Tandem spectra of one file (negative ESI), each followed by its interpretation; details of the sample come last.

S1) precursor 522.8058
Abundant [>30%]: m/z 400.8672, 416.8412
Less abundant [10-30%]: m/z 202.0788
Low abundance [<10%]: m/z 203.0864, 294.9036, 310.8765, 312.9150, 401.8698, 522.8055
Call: Reads as inorganic or metal-containing ion. RT 457 s. CE 30.

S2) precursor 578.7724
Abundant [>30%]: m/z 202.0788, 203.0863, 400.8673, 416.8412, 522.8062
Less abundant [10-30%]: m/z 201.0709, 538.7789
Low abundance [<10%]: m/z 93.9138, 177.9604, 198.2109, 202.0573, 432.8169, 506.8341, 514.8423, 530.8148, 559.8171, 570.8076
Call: Reads as inorganic or metal-containing ion. RT 457 s. CE 30.

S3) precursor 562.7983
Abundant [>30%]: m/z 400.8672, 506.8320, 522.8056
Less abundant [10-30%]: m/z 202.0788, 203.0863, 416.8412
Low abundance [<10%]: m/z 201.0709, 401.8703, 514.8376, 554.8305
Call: Reads as inorganic or metal-containing ion. RT 458 s. CE 30.

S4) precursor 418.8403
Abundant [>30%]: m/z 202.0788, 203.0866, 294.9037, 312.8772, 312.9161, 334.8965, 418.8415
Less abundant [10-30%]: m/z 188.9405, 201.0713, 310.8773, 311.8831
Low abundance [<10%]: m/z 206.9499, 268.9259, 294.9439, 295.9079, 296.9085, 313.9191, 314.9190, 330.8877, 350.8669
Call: Reads as inorganic or metal-containing ion. RT 455 s. CE 30.

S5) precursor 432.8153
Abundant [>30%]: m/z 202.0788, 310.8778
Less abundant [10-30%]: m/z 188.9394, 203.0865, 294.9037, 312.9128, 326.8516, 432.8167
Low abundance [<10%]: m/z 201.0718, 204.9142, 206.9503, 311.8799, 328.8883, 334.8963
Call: Reads as inorganic or metal-containing ion. RT 457 s. CE 30.

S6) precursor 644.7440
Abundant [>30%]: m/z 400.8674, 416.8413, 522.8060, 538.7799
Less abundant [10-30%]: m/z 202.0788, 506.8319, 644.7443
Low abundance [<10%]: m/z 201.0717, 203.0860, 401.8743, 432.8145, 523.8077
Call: Reads as inorganic or metal-containing ion. RT 458 s. CE 30.

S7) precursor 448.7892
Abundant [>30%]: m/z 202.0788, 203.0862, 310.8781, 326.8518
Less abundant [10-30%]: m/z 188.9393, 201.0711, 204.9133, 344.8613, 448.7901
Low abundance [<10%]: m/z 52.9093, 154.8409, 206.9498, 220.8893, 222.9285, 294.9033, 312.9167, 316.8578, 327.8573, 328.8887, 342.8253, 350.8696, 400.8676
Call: Reads as inorganic or metal-containing ion. RT 455 s. CE 30.

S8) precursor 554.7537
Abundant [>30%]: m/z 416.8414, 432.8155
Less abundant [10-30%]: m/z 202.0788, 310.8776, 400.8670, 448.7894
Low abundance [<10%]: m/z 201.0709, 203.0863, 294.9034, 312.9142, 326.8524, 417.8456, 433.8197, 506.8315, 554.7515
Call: Reads as inorganic or metal-containing ion. RT 456 s. CE 30.

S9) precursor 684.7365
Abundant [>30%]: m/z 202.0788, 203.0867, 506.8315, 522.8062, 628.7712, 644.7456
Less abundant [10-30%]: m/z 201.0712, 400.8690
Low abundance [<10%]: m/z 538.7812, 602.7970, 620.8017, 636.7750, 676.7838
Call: Reads as inorganic or metal-containing ion. RT 454 s. CE 30.

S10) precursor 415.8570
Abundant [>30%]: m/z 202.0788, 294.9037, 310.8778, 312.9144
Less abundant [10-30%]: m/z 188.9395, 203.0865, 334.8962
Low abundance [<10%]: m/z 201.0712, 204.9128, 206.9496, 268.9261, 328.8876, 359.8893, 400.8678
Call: Reads as inorganic or metal-containing ion. RT 458 s. CE 30.

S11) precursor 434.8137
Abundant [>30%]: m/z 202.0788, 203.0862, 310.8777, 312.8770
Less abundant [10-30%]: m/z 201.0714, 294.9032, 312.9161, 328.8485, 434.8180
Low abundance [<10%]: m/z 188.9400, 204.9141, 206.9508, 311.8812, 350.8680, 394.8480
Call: Reads as inorganic or metal-containing ion. RT 452 s. CE 30.

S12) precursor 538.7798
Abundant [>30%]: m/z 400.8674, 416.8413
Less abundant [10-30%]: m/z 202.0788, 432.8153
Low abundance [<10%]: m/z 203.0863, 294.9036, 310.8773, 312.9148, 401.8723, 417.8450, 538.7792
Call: Reads as inorganic or metal-containing ion. RT 456 s. CE 30.

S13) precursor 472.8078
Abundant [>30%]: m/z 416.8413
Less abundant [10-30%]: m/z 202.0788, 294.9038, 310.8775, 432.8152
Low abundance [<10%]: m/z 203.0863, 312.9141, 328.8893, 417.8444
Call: Reads as inorganic or metal-containing ion. RT 456 s. CE 30.

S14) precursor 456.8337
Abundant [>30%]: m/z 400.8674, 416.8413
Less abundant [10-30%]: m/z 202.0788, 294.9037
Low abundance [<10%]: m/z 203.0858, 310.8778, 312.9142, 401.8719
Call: Reads as inorganic or metal-containing ion. RT 457 s. CE 30.

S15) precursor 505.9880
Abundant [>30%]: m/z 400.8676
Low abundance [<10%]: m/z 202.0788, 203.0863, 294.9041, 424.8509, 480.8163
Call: Reads as inorganic or metal-containing ion. RT 454 s. CE 30.

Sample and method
Instrument: Thermo Orbitrap Exploris 120
Study design: Untargeted metabolomics of wild-type and CRISPR TIGAR-knockout HT-29 Cl.16E goblet-like colon cells grown in bicarbonate-free DMEM with dialyzed serum. The design compares knockout with wild type, three biological replicates each, to see effects on the pentose phosphate pathway.
Preparation in this study: Cells scraped in cold 80% methanol, sonicated, dried under nitrogen, reconstituted; HILIC (BEH Amide) negative-mode Orbitrap Exploris 120, m/z 70-1050, MS2 HCD; pooled QC injected every 10 runs.
Sample: run type: pooled QC; chromatography: HILIC; ACQUITY UPLC BEH Amide (150 x 2.1 mm, 1.7 μm); material: Tumor cells
Study: Comparative Untargeted Metabolomics of TIGAR-Knockout and Control HT29 CL.16E Cells
Accession: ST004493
